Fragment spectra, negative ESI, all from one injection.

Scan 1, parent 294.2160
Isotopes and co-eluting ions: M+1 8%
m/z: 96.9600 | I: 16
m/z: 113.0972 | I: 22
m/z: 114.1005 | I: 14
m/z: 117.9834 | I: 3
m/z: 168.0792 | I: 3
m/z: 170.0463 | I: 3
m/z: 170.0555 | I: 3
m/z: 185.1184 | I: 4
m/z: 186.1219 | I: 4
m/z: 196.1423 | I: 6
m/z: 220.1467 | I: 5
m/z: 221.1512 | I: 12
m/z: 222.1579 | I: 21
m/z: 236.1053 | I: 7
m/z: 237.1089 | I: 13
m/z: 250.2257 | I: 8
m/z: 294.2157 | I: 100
The ion is C18H29O3-. The selected precursor is its M+1 isotope peak. RT = 126 s Collision energy 30.

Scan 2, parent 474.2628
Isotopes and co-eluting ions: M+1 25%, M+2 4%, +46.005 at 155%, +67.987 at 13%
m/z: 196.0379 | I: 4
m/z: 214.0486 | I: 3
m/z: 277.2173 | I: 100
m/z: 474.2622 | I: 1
Likely formula C21H44NO7P ([M+Na-2H]-, ion C21H42NNaO7P-). Another ion of the same compound would help confirm this. Estimated probability 0.88. RT = 128 s Collision energy 30.

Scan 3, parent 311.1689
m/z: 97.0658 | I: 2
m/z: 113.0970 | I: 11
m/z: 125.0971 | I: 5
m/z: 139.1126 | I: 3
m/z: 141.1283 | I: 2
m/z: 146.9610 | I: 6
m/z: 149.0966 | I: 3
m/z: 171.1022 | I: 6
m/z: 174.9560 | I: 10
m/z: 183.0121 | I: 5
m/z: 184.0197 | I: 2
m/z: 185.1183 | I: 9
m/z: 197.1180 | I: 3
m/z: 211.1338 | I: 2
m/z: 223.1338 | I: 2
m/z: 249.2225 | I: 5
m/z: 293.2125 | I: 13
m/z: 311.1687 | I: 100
Likely formula C17H28O3S ([M-H]-, ion C17H27O3S-). This scan alone may not settle the call. Estimated probability 0.88. The spectrum may be mixed. RT = 127 s Collision energy 30.

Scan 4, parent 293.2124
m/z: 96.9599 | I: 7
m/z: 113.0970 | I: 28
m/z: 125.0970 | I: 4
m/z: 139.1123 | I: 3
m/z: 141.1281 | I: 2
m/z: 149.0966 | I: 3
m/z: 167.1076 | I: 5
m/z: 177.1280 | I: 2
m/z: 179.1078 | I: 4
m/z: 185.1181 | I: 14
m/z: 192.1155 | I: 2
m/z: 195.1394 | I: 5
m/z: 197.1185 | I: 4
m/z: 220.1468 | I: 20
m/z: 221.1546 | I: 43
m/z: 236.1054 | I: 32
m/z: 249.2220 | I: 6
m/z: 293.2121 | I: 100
Fragment formulas: 249.2220 C17H29O-, 221.1546 C14H21O2-, 185.1181 C10H17O3-, 113.0970 C7H13O-. A weak lead: FA 18:3;O, C18H30O3, [M-H]-. Estimated probability 0.50. RT = 131 s Collision energy 30.

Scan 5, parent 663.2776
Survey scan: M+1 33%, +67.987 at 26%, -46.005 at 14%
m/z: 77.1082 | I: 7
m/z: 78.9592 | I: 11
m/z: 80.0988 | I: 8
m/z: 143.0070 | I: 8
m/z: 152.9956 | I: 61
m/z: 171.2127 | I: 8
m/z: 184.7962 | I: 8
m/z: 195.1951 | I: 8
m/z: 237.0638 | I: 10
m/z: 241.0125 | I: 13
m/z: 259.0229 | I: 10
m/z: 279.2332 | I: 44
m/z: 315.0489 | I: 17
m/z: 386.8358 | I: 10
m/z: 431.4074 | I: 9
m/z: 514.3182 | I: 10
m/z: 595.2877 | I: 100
Tentative composition C28H49NaO14P-. Another ion of the same compound would help confirm this. Estimated probability 0.57. RT = 125 s Collision energy 30.

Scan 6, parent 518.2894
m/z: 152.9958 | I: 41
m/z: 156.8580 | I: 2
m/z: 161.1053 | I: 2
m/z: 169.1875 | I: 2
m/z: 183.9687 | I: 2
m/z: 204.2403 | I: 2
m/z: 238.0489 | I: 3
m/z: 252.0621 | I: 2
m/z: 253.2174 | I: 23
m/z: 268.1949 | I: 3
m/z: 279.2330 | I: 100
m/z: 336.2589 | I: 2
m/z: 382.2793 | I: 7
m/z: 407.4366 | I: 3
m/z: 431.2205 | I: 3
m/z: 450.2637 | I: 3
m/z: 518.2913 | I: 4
Fragments: 279.2330 C18H31O2-, 253.2174 C16H29O2-, 152.9958 C3H6O5P-. Probably PE 20:2, C25H46NO8P, as [M-H]-. Estimated probability 0.79. The spectrum may be mixed. RT = 130 s Collision energy 30.

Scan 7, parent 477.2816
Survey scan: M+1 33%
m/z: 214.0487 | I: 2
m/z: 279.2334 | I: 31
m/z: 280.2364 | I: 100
The ion is C23H43NO7P-. The selected precursor is its M+1 isotope peak. RT = 132 s Collision energy 30.

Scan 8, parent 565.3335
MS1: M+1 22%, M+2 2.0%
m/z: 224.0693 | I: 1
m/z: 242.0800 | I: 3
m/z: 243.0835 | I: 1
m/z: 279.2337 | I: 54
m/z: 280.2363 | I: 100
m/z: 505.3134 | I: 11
The ion is C27H51NO9P-. The selected precursor is its M+1 isotope peak. RT = 131 s Collision energy 30.

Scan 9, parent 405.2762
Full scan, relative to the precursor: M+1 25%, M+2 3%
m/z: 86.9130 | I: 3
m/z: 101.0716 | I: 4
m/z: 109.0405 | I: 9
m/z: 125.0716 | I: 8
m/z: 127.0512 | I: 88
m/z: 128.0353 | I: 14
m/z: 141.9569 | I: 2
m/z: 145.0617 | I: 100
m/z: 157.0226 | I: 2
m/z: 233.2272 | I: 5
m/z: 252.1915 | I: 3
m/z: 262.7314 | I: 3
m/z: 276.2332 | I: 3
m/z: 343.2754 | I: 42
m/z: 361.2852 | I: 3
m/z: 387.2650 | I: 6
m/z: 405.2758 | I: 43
Fragment formulas: 343.2754 C22H35N2O-, 145.0617 C5H9N2O3-, 127.0512 C5H7N2O2-. Probably FA 18:3 amide of glutamine, C23H38N2O4, as [M-H]-. Estimated probability 0.73. RT = 125 s Collision energy 30.

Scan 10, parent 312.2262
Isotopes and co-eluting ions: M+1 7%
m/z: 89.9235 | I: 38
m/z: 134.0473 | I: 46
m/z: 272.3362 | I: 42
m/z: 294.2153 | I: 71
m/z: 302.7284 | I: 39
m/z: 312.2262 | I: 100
The ion is C18H31O4-. The selected precursor is its M+1 isotope peak. RT = 131 s Collision energy 30.

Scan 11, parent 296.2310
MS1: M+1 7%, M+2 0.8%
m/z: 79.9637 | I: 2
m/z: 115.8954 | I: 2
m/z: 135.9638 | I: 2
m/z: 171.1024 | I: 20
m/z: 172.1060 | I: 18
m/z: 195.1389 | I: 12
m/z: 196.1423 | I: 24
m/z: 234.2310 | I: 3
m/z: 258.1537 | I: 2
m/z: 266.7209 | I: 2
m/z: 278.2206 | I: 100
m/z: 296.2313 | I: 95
The ion is C18H31O3-. The selected precursor is its M+1 isotope peak. RT = 130 s Collision energy 30.

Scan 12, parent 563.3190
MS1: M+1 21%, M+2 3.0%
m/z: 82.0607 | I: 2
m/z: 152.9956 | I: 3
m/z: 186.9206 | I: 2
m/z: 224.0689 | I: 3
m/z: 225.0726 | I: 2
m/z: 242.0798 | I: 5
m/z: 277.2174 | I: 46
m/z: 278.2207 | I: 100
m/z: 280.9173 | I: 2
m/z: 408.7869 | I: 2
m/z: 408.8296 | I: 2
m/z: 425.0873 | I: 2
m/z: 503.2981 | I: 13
The ion is C27H49NO9P-. The selected precursor is its M+1 isotope peak. RT = 127 s Collision energy 30.

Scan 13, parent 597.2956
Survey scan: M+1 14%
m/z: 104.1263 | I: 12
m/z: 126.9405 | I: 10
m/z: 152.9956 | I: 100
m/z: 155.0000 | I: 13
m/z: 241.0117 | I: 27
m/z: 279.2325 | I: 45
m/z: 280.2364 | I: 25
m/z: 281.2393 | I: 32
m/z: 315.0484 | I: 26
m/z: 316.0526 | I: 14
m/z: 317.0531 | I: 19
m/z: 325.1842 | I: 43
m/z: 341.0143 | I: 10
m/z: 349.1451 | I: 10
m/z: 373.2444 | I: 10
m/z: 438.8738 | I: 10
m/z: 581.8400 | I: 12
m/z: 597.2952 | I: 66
Tentative composition C27H48O12P-. The selected precursor is its M+2 isotope peak. Estimated probability 0.83. RT = 127 s Collision energy 30.

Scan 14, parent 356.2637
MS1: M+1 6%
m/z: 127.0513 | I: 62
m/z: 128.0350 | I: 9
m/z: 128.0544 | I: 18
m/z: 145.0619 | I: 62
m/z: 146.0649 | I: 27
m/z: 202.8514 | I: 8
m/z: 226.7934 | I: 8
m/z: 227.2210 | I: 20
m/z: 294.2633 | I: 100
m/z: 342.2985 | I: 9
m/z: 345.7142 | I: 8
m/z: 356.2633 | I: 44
The ion is C19H35N2O4-. The selected precursor is its M+1 isotope peak. RT = 129 s Collision energy 30.

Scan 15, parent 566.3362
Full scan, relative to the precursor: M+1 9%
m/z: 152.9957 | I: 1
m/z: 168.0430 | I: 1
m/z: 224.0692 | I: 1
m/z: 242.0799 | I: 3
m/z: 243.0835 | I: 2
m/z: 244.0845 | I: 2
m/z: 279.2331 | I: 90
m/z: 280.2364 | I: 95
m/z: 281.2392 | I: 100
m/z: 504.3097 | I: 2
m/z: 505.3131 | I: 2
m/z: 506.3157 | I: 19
Probably LPC 18:2, C26H50NO7P, as [M+HCOO]-. The selected precursor is its M+2 isotope peak. Estimated probability 0.83. RT = 132 s Collision energy 30.

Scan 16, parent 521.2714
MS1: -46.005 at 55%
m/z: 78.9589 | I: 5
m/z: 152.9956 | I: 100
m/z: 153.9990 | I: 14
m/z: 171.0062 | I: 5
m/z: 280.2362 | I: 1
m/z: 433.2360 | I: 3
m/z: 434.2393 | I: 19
The ion is C24H43NO9P-. Class: Glycerophospholipids. The selected precursor is its M+1 isotope peak. Estimated probability 0.96. RT = 132 s Collision energy 30.

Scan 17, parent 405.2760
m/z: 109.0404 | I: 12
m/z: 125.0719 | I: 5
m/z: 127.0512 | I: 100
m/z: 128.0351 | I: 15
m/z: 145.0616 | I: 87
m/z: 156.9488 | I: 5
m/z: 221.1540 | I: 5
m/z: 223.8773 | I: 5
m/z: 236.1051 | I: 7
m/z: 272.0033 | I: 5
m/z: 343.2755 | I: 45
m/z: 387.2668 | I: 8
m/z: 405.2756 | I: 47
Assigned ions: 387.2668 C23H35N2O3-, 343.2755 C22H35N2O-, 145.0616 C5H9N2O3-, 128.0351 C5H6NO3-, 127.0512 C5H7N2O2-, 109.0404 C5H5N2O-. Probably FA 18:3 amide of glutamine, C23H38N2O4, as [M-H]-. Estimated probability 0.72. RT = 132 s Collision energy 30.

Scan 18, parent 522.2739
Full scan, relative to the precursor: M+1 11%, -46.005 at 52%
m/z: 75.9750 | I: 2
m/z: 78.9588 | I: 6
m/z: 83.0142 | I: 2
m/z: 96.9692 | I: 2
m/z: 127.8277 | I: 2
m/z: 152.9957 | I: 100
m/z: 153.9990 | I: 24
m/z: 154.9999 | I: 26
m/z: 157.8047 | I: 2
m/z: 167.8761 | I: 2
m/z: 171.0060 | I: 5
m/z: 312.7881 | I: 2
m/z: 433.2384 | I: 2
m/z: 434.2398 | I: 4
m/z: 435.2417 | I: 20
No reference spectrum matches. Tentative formulas, best first: C24H46NO7P2- (score 0.28, explains 84%). RT = 125 s Collision energy 30.

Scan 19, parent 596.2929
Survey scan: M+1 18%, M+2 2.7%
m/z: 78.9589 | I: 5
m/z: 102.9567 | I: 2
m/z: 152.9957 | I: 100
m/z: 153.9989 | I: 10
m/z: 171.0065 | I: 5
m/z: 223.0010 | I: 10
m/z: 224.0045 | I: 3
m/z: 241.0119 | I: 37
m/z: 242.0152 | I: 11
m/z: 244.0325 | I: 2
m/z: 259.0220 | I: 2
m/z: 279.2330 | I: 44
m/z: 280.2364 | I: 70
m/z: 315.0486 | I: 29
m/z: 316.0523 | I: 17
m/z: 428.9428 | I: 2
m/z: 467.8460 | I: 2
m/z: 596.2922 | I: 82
The ion is C27H48O12P-. The selected precursor is its M+1 isotope peak. Estimated probability 0.98. RT = 126 s Collision energy 30.

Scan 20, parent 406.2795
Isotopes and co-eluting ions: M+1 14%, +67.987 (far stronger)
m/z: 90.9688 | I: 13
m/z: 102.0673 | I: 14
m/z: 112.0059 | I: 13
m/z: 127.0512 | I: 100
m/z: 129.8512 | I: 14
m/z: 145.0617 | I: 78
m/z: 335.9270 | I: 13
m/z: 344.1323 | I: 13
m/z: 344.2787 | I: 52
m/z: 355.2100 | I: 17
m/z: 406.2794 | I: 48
A weak lead: FA 18:3 amide of glutamine, C23H38N2O4, [M-H]-. The selected precursor is its M+1 isotope peak. Estimated probability 0.67. RT = 125 s Collision energy 30.

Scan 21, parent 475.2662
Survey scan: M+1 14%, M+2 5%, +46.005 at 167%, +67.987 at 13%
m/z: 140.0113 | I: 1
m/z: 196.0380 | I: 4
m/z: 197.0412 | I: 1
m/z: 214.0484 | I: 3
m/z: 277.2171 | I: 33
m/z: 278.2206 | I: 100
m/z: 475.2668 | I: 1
The ion is C23H41NO7P-. The selected precursor is its M+1 isotope peak. RT = 128 s Collision energy 30.

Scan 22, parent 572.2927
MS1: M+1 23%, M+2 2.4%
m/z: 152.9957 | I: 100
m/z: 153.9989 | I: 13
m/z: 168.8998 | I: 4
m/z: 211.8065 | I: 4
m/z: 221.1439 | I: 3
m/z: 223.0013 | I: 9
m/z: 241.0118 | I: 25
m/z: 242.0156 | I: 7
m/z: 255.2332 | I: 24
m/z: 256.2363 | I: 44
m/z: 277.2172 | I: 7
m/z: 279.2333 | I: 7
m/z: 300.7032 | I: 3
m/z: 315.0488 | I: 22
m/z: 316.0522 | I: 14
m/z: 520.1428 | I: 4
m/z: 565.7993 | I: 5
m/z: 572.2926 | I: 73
The ion is C25H48O12P-. Class: Glycerophospholipids. The selected precursor is its M+1 isotope peak. Estimated probability 0.98. RT = 128 s Collision energy 30.

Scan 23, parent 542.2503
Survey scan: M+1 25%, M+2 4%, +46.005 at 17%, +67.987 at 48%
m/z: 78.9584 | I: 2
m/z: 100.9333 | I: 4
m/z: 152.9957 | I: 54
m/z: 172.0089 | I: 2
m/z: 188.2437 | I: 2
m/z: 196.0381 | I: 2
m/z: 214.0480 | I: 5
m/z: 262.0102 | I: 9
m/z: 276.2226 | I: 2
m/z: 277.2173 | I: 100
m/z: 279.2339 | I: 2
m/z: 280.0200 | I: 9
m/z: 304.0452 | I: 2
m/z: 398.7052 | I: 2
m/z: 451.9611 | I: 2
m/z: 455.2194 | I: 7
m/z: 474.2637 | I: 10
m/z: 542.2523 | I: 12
A weak lead: LPE 18:3, C23H42NO7P, [M-H+HCOONa]-. Another ion of the same compound would help confirm this. Estimated probability 0.68. RT = 128 s Collision energy 30.

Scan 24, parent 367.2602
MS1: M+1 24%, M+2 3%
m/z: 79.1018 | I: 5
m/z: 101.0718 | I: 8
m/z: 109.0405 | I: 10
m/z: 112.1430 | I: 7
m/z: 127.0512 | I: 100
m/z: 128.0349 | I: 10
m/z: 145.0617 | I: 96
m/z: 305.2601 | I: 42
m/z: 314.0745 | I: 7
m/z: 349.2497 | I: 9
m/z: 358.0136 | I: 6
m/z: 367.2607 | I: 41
Fragments: 305.2601 C19H33N2O-, 145.0617 C5H9N2O3-, 128.0349 C5H6NO3-, 127.0512 C5H7N2O2-. A weak lead: FA 15:1 amide of glutamine, C20H36N2O4, [M-H]-. Estimated probability 0.61. RT = 130 s Collision energy 30.

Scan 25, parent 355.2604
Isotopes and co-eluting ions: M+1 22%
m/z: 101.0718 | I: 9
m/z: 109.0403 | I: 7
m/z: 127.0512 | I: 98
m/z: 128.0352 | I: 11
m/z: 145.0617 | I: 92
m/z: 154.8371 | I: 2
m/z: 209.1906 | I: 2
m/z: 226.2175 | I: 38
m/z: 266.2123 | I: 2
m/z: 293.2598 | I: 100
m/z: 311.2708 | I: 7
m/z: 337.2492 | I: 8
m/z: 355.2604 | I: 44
Fragment formulas: 293.2598 C18H33N2O-, 127.0512 C5H7N2O2-. Likely Gln-C14:0, CCCCCCCCCCCCCC(=O)NC(CCC(N)=O)C(=O)O or a close isomer (C19H36N2O4, [M-H]-). Class: Carboxylic acids and derivatives. Estimated probability 0.83. RT = 128 s Collision energy 30.
Candidates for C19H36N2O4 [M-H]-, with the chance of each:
  Gln-C14:0, CCCCCCCCCCCCCC(=O)NC(CCC(N)=O)C(=O)O, p=83%
  none of these, p=17%

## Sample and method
Organism or sample type: Helicoverpa armigera
MS platform: Thermo Fusion Tribrid Orbitrap
Sample: material: whole larvae; time: late response (48 h); method: negative mode; treatment: artificial diet with rCanPI-7 protease inhibitor; medium: artificial diet; chromatography: Reversed phase; ACQUITY UPLC HSS T3 (100 x 2.1mm,1.8um)
Dataset: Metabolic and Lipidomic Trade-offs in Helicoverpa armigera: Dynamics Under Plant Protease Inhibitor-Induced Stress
